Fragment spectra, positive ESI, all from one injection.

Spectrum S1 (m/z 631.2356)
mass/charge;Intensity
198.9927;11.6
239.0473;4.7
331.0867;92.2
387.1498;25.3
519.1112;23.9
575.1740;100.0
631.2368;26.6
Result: Mass differences fit C4H8 to 575.1740. Candidate ion formulas, none certain: C36H41O6P2+ (100% of fragment height). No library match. RT = 9.3 min

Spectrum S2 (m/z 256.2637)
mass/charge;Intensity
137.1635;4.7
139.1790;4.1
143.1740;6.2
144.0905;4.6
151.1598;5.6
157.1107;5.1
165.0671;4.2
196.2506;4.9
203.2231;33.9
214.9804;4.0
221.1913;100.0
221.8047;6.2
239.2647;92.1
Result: Ion formula probably C16H34NO+. This scan alone may not settle the call. RT = 9.5 min

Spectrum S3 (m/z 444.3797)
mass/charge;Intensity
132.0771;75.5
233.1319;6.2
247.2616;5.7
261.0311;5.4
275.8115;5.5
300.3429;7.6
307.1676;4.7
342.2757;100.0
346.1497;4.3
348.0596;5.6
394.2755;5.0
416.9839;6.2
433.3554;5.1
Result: Ion formula probably C24H50N3O4+. This scan alone may not settle the call. RT = 9.7 min.
Fragment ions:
132.0771 = C4H10N3O2+
342.2757 = C18H36N3O3+

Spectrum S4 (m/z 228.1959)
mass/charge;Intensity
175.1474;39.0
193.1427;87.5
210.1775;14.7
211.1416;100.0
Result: Ion formula probably C13H26NO2+. This scan alone may not settle the call. Some main peaks are unassigned, so the spectrum may be mixed. RT = 9.7 min

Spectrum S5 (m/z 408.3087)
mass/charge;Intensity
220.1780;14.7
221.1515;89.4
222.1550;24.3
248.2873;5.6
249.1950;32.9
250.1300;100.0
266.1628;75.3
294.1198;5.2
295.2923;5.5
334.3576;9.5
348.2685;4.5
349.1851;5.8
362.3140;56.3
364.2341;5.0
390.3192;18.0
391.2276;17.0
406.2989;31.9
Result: Ion formula probably C22H43NNaO4+. Another ion of the same compound would help confirm this. Some main peaks are unassigned, so the spectrum may be mixed. RT = 9.8 min

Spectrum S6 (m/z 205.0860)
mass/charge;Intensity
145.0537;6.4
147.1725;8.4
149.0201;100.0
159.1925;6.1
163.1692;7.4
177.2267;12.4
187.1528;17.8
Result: Ion formula probably C12H13O3+. This scan alone may not settle the call. Some main peaks are unassigned, so the spectrum may be mixed. RT = 9.8 min

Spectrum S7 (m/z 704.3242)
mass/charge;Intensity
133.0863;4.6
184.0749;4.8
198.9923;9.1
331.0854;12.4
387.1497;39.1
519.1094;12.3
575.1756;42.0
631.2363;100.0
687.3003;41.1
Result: Formula: undetermined. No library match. RT = 9.9 min

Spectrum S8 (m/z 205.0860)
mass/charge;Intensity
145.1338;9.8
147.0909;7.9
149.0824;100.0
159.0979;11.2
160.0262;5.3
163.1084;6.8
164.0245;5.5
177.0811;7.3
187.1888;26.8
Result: Ion formula probably C12H13O3+. This scan alone may not settle the call. Some main peaks are unassigned, so the spectrum may be mixed. RT = 10.2 min

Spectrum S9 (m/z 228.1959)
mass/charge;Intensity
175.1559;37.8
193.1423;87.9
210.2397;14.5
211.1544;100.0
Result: Ion formula probably C13H26NO2+. This scan alone may not settle the call. Some main peaks are unassigned, so the spectrum may be mixed. RT = 10.2 min

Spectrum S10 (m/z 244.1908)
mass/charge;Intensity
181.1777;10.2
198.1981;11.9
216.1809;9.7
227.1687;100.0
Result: Ion formula probably C13H26NO3+. Some main peaks are unassigned, so the spectrum may be mixed. RT = 10.2 min

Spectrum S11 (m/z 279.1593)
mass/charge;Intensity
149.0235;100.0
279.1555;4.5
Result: Tentatively Dibutyl phthalate, CCCCOC(=O)c1ccccc1C(=O)OCCCC or a related isomer (C16H22O4, [M+H]+). Class: Benzene and substituted derivatives. RT = 10.4 min.
Structure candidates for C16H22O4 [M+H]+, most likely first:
Dibutyl phthalate, CCCCOC(=O)c1ccccc1C(=O)OCCCC (36%)
Octyl hydrogen phthalate, CCCCCCCCOC(=O)c1ccccc1C(=O)O (5%)
Diisobutyl phthalate, CC(C)COC(=O)c1ccccc1C(=O)OCC(C)C (5%)
other (54%)
Fragment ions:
149.0235 = C8H5O3+

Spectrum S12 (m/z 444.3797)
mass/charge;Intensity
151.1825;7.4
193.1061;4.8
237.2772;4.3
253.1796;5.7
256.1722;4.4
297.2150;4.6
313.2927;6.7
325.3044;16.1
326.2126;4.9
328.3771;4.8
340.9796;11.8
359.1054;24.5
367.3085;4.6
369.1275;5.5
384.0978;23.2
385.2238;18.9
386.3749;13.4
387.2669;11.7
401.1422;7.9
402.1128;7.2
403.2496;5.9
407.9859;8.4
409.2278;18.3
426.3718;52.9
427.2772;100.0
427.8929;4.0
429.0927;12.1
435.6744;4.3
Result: Reads as siloxane background ion. This scan alone may not settle the call. RT = 10.4 min

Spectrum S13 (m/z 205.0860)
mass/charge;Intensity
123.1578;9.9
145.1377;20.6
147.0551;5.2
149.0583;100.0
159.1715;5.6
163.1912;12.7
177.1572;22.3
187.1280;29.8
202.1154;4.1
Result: Ion formula probably C12H13O3+. This scan alone may not settle the call. RT = 10.7 min

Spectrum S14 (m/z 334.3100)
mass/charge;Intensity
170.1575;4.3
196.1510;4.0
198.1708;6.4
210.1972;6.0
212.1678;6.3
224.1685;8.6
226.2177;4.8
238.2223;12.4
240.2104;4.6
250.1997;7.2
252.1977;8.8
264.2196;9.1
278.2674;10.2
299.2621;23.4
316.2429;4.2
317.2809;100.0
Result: Ion formula probably C22H40NO+. This scan alone may not settle the call. RT = 10.7 min

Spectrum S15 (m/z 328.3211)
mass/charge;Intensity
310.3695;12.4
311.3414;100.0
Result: Ion formula C20H42NO2+; adduct and structure open. Some main peaks are unassigned, so the spectrum may be mixed. RT = 10.8 min

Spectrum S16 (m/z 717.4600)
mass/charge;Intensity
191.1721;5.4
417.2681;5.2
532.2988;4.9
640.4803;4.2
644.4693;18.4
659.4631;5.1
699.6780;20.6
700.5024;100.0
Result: Ion formula probably C42H61N4O6+. This scan alone may not settle the call. Some main peaks are unassigned, so the spectrum may be mixed. RT = 10.8 min

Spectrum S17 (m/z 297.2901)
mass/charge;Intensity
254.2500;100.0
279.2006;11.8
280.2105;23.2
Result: Ion formula C18H37N2O+; adduct and structure open. This scan alone may not settle the call. RT = 10.8 min

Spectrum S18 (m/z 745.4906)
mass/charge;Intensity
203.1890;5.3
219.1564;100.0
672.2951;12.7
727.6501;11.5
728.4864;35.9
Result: Ion formula probably C44H65N4O6+. Another ion of the same compound would help confirm this. RT = 11.1 min

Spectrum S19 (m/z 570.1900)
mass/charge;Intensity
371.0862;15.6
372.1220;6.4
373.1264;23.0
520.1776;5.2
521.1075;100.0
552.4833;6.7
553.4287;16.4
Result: Ion formula probably C28H32N3O8S+. This scan alone may not settle the call. Some main peaks are unassigned, so the spectrum may be mixed. RT = 11.2 min

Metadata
Sample origin: Homo sapiens
MS platform: LTQ Velos ETD
Method: lipidomics LC-MS/MS positive mode
Clinical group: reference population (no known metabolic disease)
Material: cerebrospinal fluid
Dataset: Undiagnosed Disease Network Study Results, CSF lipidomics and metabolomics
